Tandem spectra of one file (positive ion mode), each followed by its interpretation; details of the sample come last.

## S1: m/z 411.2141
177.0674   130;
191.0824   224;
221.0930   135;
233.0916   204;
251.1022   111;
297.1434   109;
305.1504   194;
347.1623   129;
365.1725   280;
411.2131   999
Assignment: Precursor loses C2H6O to 365.1725. No formula scored well. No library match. RT 219 s.

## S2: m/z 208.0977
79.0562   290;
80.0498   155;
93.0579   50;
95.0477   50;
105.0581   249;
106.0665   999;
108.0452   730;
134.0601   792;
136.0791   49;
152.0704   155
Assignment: Ion formula probably C11H14NO3+. This spectrum alone may not be enough to confirm it. Estimated probability 0.75. RT 219 s.
Peak formulas, by exact mass: 80.0498 = C5H6N+ | 105.0581 = C7H7N+• | 106.0665 = C7H8N+ | 108.0452 = C6H6NO+ | 134.0601 = C8H8NO+ | 152.0704 = C8H10NO2+

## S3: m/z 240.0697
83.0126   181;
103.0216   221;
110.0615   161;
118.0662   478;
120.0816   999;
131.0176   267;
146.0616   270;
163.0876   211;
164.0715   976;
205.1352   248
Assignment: Ion formula probably C11H14NO3S+. Estimated probability 0.58. RT 222 s.
Possible structures for C11H13NO3S [M+H]+ (probability): CSCCC1C(=O)OCc2ccc(C=O)n21 10% | none of these 90%
Peak formulas, by exact mass: 83.0126 = C4H3O2+ | 103.0216 = C4H7OS+ | 110.0615 = C6H8NO+ | 118.0662 = C8H8N+ | 120.0816 = C8H10N+ | 131.0176 = C5H7O2S+ | 146.0616 = C9H8NO+ | 164.0715 = C9H10NO2+

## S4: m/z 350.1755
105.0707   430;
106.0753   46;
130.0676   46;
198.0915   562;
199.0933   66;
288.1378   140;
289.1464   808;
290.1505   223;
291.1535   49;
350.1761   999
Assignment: C22H24NO3+; most likely C22H23NO3 as [M+H]+. No structure assigned. A better scan would help confirm this. Estimated probability 0.74. RT 226 s.
Peak formulas, by exact mass: 105.0707 = C8H9+ | 198.0915 = C13H12NO+ | 289.1464 = C20H19NO+• | 350.1761 = C22H24NO3+ (precursor)

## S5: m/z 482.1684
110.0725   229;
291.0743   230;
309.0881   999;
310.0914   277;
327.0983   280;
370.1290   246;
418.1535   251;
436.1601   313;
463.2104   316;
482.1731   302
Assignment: C23H24N5O7+; most likely C23H23N5O7 as [M+H]+. No structure assigned. Estimated probability 0.89. RT 226 s.
Peak formulas, by exact mass: 110.0725 = C5H8N3+ | 291.0743 = C12H11N4O5+ | 309.0881 = C17H13N2O4+ | 327.0983 = C17H15N2O5+ | 370.1290 = C20H20NO6+ | 418.1535 = C22H20N5O4+ | 482.1731 = C23H24N5O7+ (precursor)

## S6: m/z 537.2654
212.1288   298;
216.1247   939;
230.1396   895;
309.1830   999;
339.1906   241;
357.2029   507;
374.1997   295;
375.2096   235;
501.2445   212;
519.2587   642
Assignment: Precursor loses 2 H2O to 501.2445, C6H12O6 to 357.2029. No formula scored well. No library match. RT 227 s.

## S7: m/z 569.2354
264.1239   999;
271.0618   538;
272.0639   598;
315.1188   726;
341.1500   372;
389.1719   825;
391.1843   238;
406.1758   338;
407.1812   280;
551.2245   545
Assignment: Precursor loses H2O to 551.2245, C6H10O5 to 407.1812, C6H12O6 to 389.1719. Tentative formulas, best first: C26H37N2O12+ (88% of fragment height). The first would be C26H36N2O12 as [M+H]+. Assuming C26H37N2O12+: main product ions: 551.2245 C26H35N2O11+, 407.1812 C20H27N2O7+, 391.1843 C14H31O12+, 389.1719 C20H25N2O6+, 341.1500 C19H21N2O4+, 315.1188 C13H19N2O7+, 271.0618 C15H11O5+, 264.1239 C14H18NO4+. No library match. RT 228 s.

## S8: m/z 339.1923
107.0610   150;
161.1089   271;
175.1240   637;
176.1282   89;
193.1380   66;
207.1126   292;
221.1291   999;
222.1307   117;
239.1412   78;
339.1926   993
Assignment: Ion formula probably C17H27N2O5+. Another ion of the same compound would help confirm this. Estimated probability 0.51. RT 229 s.
Peak formulas, by exact mass: 107.0610 = C6H7N2+ | 161.1089 = C10H13N2+ | 175.1240 = C11H15N2+ | 221.1291 = C12H17N2O2+ | 339.1926 = C17H27N2O5+ (precursor)

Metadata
Source given for the study: food fermentation metagenome
Mass spectrometer: maXis
Preparation in this study: Standard ethanol extraction; C18 reversed-phase UHPLC, Bruker maXis Impact, positive polarity data-dependent LC-MS/MS.
Study design: Untargeted LC-MS/MS metabolomics of a plate of fermented food samples (pickles, yogurt, tempeh, miso, bread, chocolate, salami and others) from the Global FoodOmics project. Samples are ethanol extracts with no designed treatment comparison; foods differ by type.
Food description: 5 Fermented soybean chili paste back
Extract: ethanol
Material: Soybean_derived_products
Method: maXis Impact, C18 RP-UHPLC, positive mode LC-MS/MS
Dose: 10 uL injection
Title: GFOP - Food - Plate4 fermented
